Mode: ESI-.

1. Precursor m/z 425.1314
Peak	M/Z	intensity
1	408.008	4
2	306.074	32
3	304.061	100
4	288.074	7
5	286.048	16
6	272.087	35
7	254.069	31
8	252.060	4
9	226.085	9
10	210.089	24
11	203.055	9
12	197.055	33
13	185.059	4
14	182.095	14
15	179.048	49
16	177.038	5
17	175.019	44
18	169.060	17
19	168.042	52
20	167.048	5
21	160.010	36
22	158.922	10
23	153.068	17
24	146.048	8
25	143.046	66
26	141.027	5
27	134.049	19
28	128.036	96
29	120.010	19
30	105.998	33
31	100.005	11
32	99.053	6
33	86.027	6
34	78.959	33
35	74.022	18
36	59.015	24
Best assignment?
Small ions: 100.005 C3H2NO3-, 59.015 C2H3O2-. Ranked ion formulas (unconfirmed): C17H21N4O9- (score 0.26, explains 90%). Retention time: 497 s.

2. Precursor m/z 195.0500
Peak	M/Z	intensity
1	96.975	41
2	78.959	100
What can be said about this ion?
Tentative composition C6H11O7-. This scan alone may not settle the call. Much of the strong signal is not assigned to this ion. Retention time: 500 s.

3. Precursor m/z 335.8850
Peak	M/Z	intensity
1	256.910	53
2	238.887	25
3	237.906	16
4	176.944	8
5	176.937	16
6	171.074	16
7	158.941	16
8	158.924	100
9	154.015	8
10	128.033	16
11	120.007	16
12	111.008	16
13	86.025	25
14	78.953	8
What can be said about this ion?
Reads as inorganic or metal-containing ion. The spectrum may be mixed. Retention time: 503 s.

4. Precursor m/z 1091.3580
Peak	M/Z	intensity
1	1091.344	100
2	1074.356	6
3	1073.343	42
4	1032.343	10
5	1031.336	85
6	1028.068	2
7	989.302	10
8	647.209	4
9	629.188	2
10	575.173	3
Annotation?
Neutral losses: H2O to 1073.343, C2H4O2 to 1031.336. Retention time: 508 s.

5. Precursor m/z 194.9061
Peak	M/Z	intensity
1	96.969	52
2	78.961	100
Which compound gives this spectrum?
Reads as inorganic or metal-containing ion. The spectrum may be mixed. Retention time: 524 s.

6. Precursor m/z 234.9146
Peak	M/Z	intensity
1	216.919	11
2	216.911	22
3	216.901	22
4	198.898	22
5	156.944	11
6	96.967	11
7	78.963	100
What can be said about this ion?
Reads as inorganic or metal-containing ion. This scan alone may not settle the call. Retention time: 526 s.

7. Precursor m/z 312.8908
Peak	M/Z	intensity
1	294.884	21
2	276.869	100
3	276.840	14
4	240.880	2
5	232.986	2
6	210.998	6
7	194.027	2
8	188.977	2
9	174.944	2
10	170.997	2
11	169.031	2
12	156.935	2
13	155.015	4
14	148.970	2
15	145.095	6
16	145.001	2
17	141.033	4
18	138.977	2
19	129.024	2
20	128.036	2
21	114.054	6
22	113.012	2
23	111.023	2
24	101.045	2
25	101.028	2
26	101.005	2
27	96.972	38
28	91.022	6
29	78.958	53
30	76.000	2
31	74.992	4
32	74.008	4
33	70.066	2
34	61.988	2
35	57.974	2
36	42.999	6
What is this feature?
Reads as inorganic or metal-containing ion. This scan alone may not settle the call. Retention time: 529 s.

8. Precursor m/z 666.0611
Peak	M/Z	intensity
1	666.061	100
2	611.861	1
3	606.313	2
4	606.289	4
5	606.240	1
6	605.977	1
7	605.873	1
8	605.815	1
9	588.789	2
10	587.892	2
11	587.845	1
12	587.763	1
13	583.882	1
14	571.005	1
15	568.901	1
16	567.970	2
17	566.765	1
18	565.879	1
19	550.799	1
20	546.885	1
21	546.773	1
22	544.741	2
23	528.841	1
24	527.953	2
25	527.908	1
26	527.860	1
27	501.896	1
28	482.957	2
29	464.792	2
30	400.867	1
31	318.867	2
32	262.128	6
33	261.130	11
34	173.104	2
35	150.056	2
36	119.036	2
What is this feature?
Reads as inorganic or metal-containing ion. Retention time: 575 s.

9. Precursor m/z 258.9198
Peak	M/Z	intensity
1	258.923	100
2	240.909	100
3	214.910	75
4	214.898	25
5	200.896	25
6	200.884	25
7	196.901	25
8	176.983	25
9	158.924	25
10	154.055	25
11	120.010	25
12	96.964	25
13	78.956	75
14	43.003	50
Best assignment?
Reads as inorganic or metal-containing ion. Retention time: 582 s.

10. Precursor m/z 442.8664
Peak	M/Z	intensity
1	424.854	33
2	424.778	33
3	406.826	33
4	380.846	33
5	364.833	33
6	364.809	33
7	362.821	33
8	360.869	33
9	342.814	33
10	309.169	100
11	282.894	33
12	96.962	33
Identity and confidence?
Reads as inorganic or metal-containing ion. Retention time: 582 s.

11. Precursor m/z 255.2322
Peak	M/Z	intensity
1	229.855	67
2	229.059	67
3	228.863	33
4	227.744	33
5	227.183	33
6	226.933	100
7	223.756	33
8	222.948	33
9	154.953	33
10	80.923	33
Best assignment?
The ion is C16H31O2-. This scan alone may not settle the call. Much of the strong signal is not assigned to this ion. Retention time: 583 s.

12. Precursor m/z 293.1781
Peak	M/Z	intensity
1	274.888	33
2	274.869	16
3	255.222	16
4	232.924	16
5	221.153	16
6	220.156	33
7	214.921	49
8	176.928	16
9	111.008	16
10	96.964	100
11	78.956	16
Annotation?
The ion is C14H29O4S-. This scan alone may not settle the call. Much of the strong signal is not assigned to this ion. Retention time: 583 s.

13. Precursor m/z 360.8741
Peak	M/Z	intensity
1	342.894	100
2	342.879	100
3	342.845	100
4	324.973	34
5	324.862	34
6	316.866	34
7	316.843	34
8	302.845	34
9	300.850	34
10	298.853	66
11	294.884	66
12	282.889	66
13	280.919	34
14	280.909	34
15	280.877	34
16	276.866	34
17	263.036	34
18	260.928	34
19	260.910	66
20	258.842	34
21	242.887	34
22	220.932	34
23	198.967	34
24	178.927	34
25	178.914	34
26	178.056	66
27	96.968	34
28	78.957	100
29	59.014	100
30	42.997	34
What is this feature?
Reads as inorganic or metal-containing ion. Retention time: 585 s.

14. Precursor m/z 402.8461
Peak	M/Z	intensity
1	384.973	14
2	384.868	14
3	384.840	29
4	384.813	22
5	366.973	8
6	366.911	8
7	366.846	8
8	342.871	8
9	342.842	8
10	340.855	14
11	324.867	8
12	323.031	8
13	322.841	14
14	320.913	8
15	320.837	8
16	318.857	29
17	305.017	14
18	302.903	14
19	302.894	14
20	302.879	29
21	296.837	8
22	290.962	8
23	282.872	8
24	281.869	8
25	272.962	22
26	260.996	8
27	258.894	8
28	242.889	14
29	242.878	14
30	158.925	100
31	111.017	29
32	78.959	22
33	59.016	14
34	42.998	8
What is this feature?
Reads as inorganic or metal-containing ion. The spectrum may be mixed. Retention time: 585 s.

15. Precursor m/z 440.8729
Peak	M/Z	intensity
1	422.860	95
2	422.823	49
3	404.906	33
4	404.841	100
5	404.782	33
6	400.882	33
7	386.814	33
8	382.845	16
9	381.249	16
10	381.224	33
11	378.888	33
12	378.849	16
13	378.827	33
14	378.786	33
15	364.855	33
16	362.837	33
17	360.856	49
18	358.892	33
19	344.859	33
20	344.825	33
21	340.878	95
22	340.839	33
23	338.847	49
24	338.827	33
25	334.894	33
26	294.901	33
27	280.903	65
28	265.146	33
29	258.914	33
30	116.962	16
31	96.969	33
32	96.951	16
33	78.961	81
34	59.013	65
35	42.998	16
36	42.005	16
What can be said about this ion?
Reads as inorganic or metal-containing ion. Retention time: 588 s.

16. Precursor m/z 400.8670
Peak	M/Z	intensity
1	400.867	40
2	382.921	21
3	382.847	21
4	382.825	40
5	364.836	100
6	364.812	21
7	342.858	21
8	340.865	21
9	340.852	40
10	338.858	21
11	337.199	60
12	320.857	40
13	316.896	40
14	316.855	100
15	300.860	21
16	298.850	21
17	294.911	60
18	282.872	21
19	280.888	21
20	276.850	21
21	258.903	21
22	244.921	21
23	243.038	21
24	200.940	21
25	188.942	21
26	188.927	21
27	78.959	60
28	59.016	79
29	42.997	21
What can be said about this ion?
Reads as inorganic or metal-containing ion. The spectrum may be mixed. Retention time: 589 s.

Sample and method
Sample origin: Homo sapiens
Instrument: ABI Sciex 6600 TripleTOF
This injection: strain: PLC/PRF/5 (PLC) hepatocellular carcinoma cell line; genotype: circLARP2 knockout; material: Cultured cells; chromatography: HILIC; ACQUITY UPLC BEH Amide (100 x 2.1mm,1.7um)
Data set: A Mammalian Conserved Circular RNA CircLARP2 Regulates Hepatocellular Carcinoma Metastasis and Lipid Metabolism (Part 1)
